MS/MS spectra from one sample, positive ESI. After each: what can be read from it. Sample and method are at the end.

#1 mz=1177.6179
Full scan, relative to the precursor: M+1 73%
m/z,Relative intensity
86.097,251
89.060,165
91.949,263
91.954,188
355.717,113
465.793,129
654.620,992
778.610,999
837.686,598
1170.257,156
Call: Fragments with one fitting formula: 89.060 C4H9O2+, 86.097 C5H12N+. Often a marker: 89.060 (polyethylene glycol unit), 86.097 (leucine or isoleucine immonium); isomers are possible. Eluted at 1004 s. CE 27.5.

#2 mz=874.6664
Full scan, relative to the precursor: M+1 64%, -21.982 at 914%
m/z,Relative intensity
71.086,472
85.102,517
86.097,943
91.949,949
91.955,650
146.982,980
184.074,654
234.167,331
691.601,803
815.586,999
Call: Ion formula probably C50H94NNaO7P+. This scan alone may not settle the call. Eluted at 996 s. CE 27.5.

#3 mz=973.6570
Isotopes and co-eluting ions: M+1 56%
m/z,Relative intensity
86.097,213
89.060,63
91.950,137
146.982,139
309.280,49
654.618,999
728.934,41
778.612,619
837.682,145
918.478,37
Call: Fragments with one fitting formula: 89.060 C4H9O2+, 86.097 C5H12N+. Often a marker: 86.097 (leucine or isoleucine immonium); isomers are possible. Eluted at 1001 s. CE 27.5.

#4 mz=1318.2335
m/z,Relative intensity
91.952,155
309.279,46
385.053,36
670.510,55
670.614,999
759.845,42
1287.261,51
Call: Composition C84H162N2NaO6+; not identified further. Another ion of the same compound would help confirm this. Much of the strong signal is not assigned to this ion. Eluted at 997 s. CE 27.5.

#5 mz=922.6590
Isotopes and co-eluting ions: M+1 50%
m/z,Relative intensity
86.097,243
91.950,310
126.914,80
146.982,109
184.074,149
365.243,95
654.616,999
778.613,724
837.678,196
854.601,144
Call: Neutral losses: C5H8 to 854.601. Fragments with one fitting formula: 86.097 C5H12N+. Eluted at 1007 s. CE 27.5.

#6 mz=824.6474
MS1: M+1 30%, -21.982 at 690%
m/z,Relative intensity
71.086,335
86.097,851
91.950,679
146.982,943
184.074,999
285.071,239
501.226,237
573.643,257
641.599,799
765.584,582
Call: Ion formula probably C46H92NNaO7P+. Class: Glycerophospholipids. Another ion of the same compound would help confirm this. Eluted at 995 s. CE 27.5.

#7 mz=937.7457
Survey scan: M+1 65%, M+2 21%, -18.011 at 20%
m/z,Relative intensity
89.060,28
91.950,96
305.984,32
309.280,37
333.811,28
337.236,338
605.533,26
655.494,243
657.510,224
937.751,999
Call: Ion formula probably C57H102NaO8+. Eluted at 1001 s. CE 27.5.

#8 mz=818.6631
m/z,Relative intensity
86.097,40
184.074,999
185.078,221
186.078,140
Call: Likely formula C46H92NO8P ([M+H]+, ion C46H93NO8P+). This scan alone may not settle the call. The spectrum may be mixed. Eluted at 1001 s. CE 27.5.

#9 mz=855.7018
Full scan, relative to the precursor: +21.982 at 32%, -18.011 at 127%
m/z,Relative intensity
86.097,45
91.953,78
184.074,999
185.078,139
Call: Likely the lipid PC O-42:3 (C50H96NO7P, [M+H]+). What was isolated is the M+1 isotope of that ion. Eluted at 995 s. CE 27.5.

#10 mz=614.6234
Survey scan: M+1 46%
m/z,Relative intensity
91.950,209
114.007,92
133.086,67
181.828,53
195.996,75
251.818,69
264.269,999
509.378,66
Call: Tentatively the lipid Cer 42:1;O2 (C42H83NO3, [M+H-2H2O]+). This scan alone may not settle the call. Eluted at 1017 s. CE 27.5.

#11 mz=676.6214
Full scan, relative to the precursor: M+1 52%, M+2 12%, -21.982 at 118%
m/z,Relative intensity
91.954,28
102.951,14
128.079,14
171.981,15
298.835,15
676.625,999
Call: Composition C41H83NNaO4+; not identified further. Another ion of the same compound would help confirm this. Eluted at 1000 s. CE 27.5.

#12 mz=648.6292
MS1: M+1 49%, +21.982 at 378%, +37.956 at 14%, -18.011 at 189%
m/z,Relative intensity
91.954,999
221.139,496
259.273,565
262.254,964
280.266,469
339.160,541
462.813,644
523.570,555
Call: Ion formula probably C42H82NO3+. Much of the strong signal is not assigned to this ion. Eluted at 1019 s. CE 27.5.

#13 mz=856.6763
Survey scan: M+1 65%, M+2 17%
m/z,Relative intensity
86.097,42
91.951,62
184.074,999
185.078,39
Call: Ion formula probably C49H95NO8P+. Eluted at 995 s. CE 27.5.

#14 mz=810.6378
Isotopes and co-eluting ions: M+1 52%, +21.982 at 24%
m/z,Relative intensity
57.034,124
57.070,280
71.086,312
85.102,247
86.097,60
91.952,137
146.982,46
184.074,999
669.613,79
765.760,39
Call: Ion formula probably C47H89NO7P+. Eluted at 1007 s. CE 27.5.

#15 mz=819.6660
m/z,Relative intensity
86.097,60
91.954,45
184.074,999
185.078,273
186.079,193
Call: [M+H]+ of PC 38:0, C46H92NO8P. What was isolated is the M+1 isotope of that ion. The spectrum may be mixed. Eluted at 1007 s. CE 27.5.

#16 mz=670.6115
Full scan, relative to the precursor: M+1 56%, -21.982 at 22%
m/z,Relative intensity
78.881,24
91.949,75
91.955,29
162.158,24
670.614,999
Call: Ion formula probably C42H81NNaO3+. Another ion of the same compound would help confirm this. Eluted at 1017 s. CE 27.5.

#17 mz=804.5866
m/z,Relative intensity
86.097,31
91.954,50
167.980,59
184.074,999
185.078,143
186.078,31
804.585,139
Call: Likely formula C47H82NO7P ([M+H]+, ion C47H83NO7P+). Class: Glycerophospholipids. This scan alone may not settle the call. The spectrum may be mixed. Eluted at 995 s. CE 27.5.

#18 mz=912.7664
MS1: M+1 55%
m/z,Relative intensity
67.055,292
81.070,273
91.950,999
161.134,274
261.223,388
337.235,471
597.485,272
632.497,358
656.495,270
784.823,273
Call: Ion formula probably C57H102NO7+. Another ion of the same compound would help confirm this. Eluted at 1007 s. CE 27.5.

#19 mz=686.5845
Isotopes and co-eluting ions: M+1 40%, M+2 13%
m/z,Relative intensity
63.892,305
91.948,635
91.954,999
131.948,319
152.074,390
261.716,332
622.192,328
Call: Composition C42H81KNO3+; not identified further. Another ion of the same compound would help confirm this. Much of the strong signal is not assigned to this ion. Eluted at 995 s. CE 27.5.

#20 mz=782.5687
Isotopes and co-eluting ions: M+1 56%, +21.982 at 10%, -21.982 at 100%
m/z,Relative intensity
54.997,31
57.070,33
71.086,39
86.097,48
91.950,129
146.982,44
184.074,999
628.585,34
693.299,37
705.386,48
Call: Likely the lipid PC 36:4 (C44H80NO8P, [M+H]+). Eluted at 1002 s. CE 27.5.

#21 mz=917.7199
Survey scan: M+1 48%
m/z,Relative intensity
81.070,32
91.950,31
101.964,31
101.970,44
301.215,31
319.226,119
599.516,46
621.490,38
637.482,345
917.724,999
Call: Ion formula probably C57H98NaO7+. Eluted at 1001 s. CE 27.5.

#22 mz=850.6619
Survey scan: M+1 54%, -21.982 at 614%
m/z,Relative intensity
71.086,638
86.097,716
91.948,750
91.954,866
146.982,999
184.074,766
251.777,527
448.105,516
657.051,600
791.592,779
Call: Neutral losses: C3H9N to 791.592. Tentatively the lipid PC O-40:2 (C48H94NO7P, [M+Na]+). Eluted at 1019 s. CE 27.5.

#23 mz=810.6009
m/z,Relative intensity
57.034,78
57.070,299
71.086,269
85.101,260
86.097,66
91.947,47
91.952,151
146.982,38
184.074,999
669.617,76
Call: Ion formula probably C44H86NNaO8P+. Another ion of the same compound would help confirm this. The spectrum may be mixed. Eluted at 1007 s. CE 27.5.

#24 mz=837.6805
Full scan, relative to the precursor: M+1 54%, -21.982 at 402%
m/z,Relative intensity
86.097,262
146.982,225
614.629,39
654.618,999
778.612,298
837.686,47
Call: Neutral losses: C3H9N to 778.612. Likely the lipid SM 42:1;O2 (C47H95N2O6P, [M+Na]+). Eluted at 1011 s. CE 27.5.

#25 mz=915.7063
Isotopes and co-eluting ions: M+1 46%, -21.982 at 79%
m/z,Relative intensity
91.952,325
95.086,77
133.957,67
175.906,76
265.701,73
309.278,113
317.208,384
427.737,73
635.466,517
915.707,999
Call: Ion formula probably C57H96NaO7+. Eluted at 1022 s. CE 27.5.

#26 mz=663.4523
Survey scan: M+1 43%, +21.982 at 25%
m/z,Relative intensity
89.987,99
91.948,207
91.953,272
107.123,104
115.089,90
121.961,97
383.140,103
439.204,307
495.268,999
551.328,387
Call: Likely Tris(2,4-di-tert-butylphenyl)phosphate, CC(C)(C)c1ccc(OP(=O)(Oc2ccc(C(C)(C)C)cc2C(C)(C)C)Oc2ccc(C(C)(C)C)cc2C(C)(C)C)c(C(C)(C)C)c1 or a close isomer (C42H63O4P, [M+H]+). Eluted at 1005 s. CE 27.5.
Candidates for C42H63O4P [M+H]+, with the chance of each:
- 0.37 Tris(2,4-di-tert-butylphenyl)phosphate, CC(C)(C)c1ccc(OP(=O)(Oc2ccc(C(C)(C)C)cc2C(C)(C)C)Oc2ccc(C(C)(C)C)cc2C(C)(C)C)c(C(C)(C)C)c1
- 0.07 tris(3,5-ditert-butylphenyl) phosphate, CC(C)(C)c1cc(OP(=O)(Oc2cc(C(C)(C)C)cc(C(C)(C)C)c2)Oc2cc(C(C)(C)C)cc(C(C)(C)C)c2)cc(C(C)(C)C)c1
- 0.56 other

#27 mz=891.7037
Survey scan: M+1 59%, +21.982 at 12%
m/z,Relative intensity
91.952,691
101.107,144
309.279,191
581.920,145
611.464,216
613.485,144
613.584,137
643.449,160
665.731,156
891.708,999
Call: Fragments with one fitting formula: 101.107 C5H13N2+. Eluted at 1004 s. CE 27.5.

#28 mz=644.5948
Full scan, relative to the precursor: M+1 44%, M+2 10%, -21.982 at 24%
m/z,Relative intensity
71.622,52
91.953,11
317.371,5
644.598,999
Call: Ion formula probably C40H79NNaO3+. Another ion of the same compound would help confirm this. Eluted at 1000 s. CE 27.5.

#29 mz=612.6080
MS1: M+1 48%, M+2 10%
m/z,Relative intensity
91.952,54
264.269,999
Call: Ion formula probably C42H78NO+. Eluted at 995 s. CE 27.5.

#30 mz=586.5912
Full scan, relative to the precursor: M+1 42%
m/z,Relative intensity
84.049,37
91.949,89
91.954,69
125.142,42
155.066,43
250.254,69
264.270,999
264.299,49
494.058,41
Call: Likely formula C40H79NO3 ([M+H-2H2O]+, ion C40H76NO+). This scan alone may not settle the call. Eluted at 1007 s. CE 27.5.

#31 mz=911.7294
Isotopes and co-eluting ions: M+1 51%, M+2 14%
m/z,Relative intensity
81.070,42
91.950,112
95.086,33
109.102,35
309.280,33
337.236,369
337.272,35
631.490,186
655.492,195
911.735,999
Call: Ion formula probably C55H100NaO8+. Eluted at 1001 s. CE 27.5.

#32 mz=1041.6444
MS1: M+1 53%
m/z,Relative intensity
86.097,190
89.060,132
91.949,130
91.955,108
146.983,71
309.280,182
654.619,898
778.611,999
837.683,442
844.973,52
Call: Fragments with one fitting formula: 89.060 C4H9O2+, 86.097 C5H12N+. Often a marker: 86.097 (leucine or isoleucine immonium); isomers are possible. Eluted at 1001 s. CE 27.5.

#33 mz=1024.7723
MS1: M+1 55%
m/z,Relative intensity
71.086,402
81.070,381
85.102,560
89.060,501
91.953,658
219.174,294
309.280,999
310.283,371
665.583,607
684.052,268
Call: Fragments with one fitting formula: 89.060 C4H9O2+, 85.102 C6H13+, 71.086 C5H11+. Often a marker: 89.060 (polyethylene glycol unit); isomers are possible. Eluted at 1007 s. CE 27.5.

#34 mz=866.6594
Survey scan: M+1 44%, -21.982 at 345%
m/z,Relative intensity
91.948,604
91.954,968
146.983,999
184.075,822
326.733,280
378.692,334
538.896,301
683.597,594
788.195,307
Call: Composition C48H94NNaO8P+; not identified further. This scan alone may not settle the call. Eluted at 1008 s. CE 27.5.

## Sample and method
Source: Mus musculus
MS platform: Thermo Q Exactive Orbitrap
Study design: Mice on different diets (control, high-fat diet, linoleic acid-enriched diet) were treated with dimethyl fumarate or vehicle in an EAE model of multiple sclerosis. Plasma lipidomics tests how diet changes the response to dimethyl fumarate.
This injection: medium: control diet; material: blood plasma; treatment: vehicle; diet: ctrl; chromatography: Reversed phase; Thermo Acclaim C30 (150 x 2.1mm,3um)
Dataset: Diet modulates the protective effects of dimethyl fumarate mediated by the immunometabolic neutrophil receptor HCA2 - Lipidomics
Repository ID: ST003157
